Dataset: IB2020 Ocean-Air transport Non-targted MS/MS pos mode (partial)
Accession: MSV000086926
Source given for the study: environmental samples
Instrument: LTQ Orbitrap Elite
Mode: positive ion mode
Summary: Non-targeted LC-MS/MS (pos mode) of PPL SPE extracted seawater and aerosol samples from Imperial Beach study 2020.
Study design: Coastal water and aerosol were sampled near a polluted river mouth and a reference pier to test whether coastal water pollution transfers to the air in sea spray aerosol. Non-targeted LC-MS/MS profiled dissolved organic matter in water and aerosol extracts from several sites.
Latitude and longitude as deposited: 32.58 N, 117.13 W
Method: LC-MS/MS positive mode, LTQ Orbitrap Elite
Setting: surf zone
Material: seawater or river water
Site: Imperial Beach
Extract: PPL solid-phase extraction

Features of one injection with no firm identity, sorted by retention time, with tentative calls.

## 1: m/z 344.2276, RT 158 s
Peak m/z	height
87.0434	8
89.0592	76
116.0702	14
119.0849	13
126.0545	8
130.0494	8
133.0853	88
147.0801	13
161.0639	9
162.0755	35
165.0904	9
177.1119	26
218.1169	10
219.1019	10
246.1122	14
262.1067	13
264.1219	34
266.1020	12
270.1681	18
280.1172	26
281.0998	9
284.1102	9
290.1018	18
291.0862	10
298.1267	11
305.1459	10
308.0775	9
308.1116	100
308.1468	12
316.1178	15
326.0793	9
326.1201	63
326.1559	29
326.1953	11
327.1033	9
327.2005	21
Composition C14H34NO8+; not identified further.

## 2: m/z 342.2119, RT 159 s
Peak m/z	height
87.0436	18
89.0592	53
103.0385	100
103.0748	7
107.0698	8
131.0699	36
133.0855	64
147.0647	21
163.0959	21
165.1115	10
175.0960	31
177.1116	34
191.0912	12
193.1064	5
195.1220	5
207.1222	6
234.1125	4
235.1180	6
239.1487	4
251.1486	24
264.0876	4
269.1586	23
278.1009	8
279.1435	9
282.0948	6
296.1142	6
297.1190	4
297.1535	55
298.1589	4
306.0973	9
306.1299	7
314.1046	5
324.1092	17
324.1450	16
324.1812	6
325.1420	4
Tentatively CCOC(=O)COCCOCCOCCOCCOCCO or a related isomer (C14H28O8, [M+NH4]+).
Possible structures for C14H28O8 [M+NH4]+ (probability): CCOC(=O)COCCOCCOCCOCCOCCO, p=42%; something else, p=58%
Assigned peaks: 297.1535 C12H25O8+ (C2H7N lost); 279.1435 C12H23O7+ (C2H9NO lost); 269.1586 C11H25O7+ (C3H7NO lost); 251.1486 C11H23O6+ (C3H9NO2 lost); 207.1222 C9H19O5+; 195.1220 C8H19O5+; 193.1064 C8H17O5+; 177.1116 C8H17O4+; 175.0960 C8H15O4+; 165.1115 C7H17O4+; 163.0959 C7H15O4+; 147.0647 C6H11O4+; 133.0855 C6H13O3+; 131.0699 C6H11O3+; 107.0698 C4H11O3+; 103.0748 C5H11O2+; 103.0385 C4H7O3+; 89.0592 C4H9O2+; 87.0436 C4H7O2+

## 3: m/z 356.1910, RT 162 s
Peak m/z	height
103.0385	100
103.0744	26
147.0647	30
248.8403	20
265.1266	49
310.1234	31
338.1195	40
C14H30NO9+; most likely C14H26O9 as [M+NH4]+. No structure assigned. A better scan would help confirm this.
Possible structures for C14H26O9 [M+NH4]+ (probability): CCOC(=O)COCCOCCOCCOCCOCC(=O)O, p=15%; something else, p=85%
Assigned peaks: 265.1266 C11H21O7+ (C3H9NO2 lost); 147.0647 C6H11O4+; 103.0744 C5H11O2+; 103.0385 C4H7O3+

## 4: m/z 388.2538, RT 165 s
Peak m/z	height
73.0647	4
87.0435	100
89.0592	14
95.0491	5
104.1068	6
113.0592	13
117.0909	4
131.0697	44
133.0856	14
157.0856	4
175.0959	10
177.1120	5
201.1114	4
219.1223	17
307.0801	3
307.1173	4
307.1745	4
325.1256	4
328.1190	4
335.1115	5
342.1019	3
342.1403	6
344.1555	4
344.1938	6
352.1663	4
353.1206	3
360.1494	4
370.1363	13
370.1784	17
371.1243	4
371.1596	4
Tentatively Octaethylene glycol, OCCOCCOCCOCCOCCOCCOCCOCCO or a related isomer (C16H34O9, [M+NH4]+).
Possible structures for C16H34O9 [M+NH4]+ (probability): Octaethylene glycol, OCCOCCOCCOCCOCCOCCOCCOCCO, p=37%; something else, p=63%
Assigned peaks: 307.1745 C14H27O7+ (C2H11NO2 lost); 177.1120 C8H17O4+; 175.0959 C8H15O4+; 133.0856 C6H13O3+; 131.0697 C6H11O3+; 117.0909 C6H13O2+; 113.0592 C6H9O2+; 95.0491 C6H7O+; 89.0592 C4H9O2+; 87.0435 C4H7O2+

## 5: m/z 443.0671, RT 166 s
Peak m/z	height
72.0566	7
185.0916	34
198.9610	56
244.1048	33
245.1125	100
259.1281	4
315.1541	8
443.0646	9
Formula candidates: C18H20ClN2O7S+ (91% of fragment height).

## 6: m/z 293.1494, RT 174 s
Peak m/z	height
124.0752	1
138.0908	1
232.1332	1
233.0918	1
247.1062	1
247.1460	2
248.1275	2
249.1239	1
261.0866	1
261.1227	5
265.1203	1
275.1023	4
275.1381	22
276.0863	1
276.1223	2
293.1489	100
[M+H]+ of C15H20N2O4; best candidate, uncertain: Epiderstatin, CC1CC(C)C(O)=NC1=CC(=O)CC1CC(=O)N=C(O)C1.
Possible structures for C15H20N2O4 [M+H]+ (probability): Epiderstatin, CC1CC(C)C(O)=NC1=CC(=O)CC1CC(=O)N=C(O)C1, p=56%; CC1(C)CC(=N)C(=C(O)CC2CC(=O)NC(=O)C2)C(=O)C1, p=3%; something else, p=41%
Assigned peaks: 293.1489 C15H21N2O4+ precursor; 276.1223 C15H18NO4+ (NH3 lost); 275.1381 C15H19N2O3+ (H2O lost); 261.1227 C14H17N2O3+ (CH4O lost); 248.1275 C14H18NO3+ (CH3NO lost); 247.1062 C13H15N2O3+ (C2H6O lost); 232.1332 C14H18NO2+ (CH3NO2 lost)

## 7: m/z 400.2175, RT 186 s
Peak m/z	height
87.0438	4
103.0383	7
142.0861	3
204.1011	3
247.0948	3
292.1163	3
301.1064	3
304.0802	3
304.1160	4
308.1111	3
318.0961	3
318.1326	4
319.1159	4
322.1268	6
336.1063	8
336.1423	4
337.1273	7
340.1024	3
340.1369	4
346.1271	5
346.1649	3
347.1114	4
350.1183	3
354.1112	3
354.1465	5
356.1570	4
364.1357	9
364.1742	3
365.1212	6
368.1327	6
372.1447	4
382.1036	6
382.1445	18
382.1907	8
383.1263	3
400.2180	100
Composition C16H34NO10+; not identified further. A better scan would help confirm this.

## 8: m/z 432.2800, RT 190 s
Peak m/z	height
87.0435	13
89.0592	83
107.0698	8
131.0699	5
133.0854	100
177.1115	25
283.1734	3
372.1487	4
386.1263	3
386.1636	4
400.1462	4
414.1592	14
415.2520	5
Likely Nonaethylene glycol, OCCOCCOCCOCCOCCOCCOCCOCCOCCO (C18H38O10, [M+NH4]+).
Possible structures for C18H38O10 [M+NH4]+ (probability): Nonaethylene glycol, OCCOCCOCCOCCOCCOCCOCCOCCOCCO, p=86%; something else, p=14%
Assigned peaks: 415.2520 C18H39O10+ (NH3 lost); 177.1115 C8H17O4+ (*CCOCCOCCOCCO); 133.0854 C6H13O3+ (*CCOCCOCCO); 131.0699 C6H11O3+; 107.0698 C4H11O3+ (*OCCOCCO); 89.0592 C4H9O2+ (*CCOCCO); 87.0435 C4H7O2+

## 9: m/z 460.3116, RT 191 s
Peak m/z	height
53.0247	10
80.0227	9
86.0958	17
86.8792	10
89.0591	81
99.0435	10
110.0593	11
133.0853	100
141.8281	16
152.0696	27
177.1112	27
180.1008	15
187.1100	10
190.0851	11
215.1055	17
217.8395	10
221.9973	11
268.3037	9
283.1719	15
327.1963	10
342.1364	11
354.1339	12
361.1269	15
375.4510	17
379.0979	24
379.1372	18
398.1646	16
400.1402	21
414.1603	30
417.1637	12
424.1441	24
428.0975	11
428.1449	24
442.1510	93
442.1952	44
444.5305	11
Tentative composition C20H46NO10+. A better scan would help confirm this.

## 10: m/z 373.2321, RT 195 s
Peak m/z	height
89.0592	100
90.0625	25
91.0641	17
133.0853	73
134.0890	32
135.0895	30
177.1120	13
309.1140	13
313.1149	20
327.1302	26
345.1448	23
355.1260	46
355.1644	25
Fragments with one fitting formula: 133.0853 C6H13O3+, 89.0592 C4H9O2+.

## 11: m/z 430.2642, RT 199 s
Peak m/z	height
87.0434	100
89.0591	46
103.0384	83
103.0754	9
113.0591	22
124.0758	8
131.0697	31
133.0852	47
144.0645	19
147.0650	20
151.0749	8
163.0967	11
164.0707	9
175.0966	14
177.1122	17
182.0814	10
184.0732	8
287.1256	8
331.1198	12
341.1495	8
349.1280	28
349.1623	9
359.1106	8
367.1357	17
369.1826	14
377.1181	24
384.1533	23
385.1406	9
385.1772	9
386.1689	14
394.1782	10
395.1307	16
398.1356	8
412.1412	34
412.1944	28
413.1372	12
C18H40NO10+; most likely C18H36O10 as [M+NH4]+. No structure assigned. A better scan would help confirm this.
Possible structures for C18H36O10 [M+NH4]+ (probability): CCOC(=O)COCCOCCOCCOCCOCCOCCOCCO, p=8%; COC(=O)CCOCCOCCOCCOCCOCCOCCOCCO, p=4%; something else, p=88%
Assigned peaks: 182.0814 C9H12NO3+; 177.1122 C8H17O4+; 175.0966 C8H15O4+; 164.0707 C9H10NO2+; 163.0967 C7H15O4+; 151.0749 C9H11O2+; 147.0650 C6H11O4+; 133.0852 C6H13O3+; 131.0697 C6H11O3+; 113.0591 C6H9O2+; 103.0754 C5H11O2+; 103.0384 C4H7O3+; 89.0591 C4H9O2+; 87.0434 C4H7O2+

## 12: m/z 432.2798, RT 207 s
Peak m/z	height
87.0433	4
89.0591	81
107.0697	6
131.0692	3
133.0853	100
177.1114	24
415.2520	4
Likely Nonaethylene glycol, OCCOCCOCCOCCOCCOCCOCCOCCOCCO (C18H38O10, [M+NH4]+). Likely class: Organooxygen compounds.
Possible structures for C18H38O10 [M+NH4]+ (probability): Nonaethylene glycol, OCCOCCOCCOCCOCCOCCOCCOCCOCCO, p=88%; something else, p=12%
Assigned peaks: 177.1114 C8H17O4+ (*CCOCCOCCOCCO); 133.0853 C6H13O3+ (*CCOCCOCCO); 107.0697 C4H11O3+ (*OCCOCCO); 89.0591 C4H9O2+ (*CCOCCO)

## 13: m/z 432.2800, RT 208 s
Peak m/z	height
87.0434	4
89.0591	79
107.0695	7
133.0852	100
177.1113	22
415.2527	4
Likely Nonaethylene glycol, OCCOCCOCCOCCOCCOCCOCCOCCOCCO (C18H38O10, [M+NH4]+).
Possible structures for C18H38O10 [M+NH4]+ (probability): Nonaethylene glycol, OCCOCCOCCOCCOCCOCCOCCOCCOCCO, p=88%; something else, p=12%
Assigned peaks: 415.2527 C18H39O10+ (NH3 lost); 177.1113 C8H17O4+ (*CCOCCOCCOCCO); 133.0852 C6H13O3+ (*CCOCCOCCO); 107.0695 C4H11O3+ (*OCCOCCO); 89.0591 C4H9O2+ (*CCOCCO); 87.0434 C4H7O2+

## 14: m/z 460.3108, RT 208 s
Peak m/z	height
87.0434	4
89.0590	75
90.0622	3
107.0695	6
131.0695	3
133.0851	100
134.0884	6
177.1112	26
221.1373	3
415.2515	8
[M+NH4]+ of C20H42O10; best candidate, uncertain: PEG-10EO, CCOCCOCCOCCOCCOCCOCCOCCOCCOCCO.
Possible structures for C20H42O10 [M+NH4]+ (probability): PEG-10EO, CCOCCOCCOCCOCCOCCOCCOCCOCCOCCO, p=55%; something else, p=45%
Assigned peaks: 415.2515 C18H39O10+ (C2H7N lost); 177.1112 C8H17O4+; 133.0851 C6H13O3+; 107.0695 C4H11O3+; 89.0590 C4H9O2+; 87.0434 C4H7O2+

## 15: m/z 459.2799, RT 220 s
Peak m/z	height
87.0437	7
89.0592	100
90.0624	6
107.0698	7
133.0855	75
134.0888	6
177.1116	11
[M+H]+ of C20H42O11; best candidate, uncertain: decaethylene glycol, OCCOCCOCCOCCOCCOCCOCCOCCOCCOCCO. Likely class: Organooxygen compounds.
Possible structures for C20H42O11 [M+H]+ (probability): decaethylene glycol, OCCOCCOCCOCCOCCOCCOCCOCCOCCOCCO, p=70%; something else, p=30%
Assigned peaks: 177.1116 C8H17O4+; 133.0855 C6H13O3+; 107.0698 C4H11O3+; 89.0592 C4H9O2+; 87.0437 C4H7O2+
